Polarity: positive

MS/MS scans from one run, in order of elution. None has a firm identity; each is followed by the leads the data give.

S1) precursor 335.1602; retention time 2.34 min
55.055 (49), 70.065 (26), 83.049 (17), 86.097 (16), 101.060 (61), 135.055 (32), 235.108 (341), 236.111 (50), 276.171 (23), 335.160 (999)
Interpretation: Tentative composition C17H23N2O5+. This scan alone may not settle the call. (p = 0.77)

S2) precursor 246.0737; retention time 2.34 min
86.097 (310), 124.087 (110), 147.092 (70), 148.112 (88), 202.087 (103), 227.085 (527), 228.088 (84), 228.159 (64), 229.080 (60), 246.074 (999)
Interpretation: The ion is C11H13NNaO4+. Another ion of the same compound would help confirm this.

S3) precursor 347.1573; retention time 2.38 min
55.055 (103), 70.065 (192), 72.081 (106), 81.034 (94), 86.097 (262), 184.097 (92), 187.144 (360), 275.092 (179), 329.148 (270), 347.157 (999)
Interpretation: Precursor loses H2O to 329.148. Tentative composition C16H24N2NaO5+. Another ion of the same compound would help confirm this. (p = 0.75)
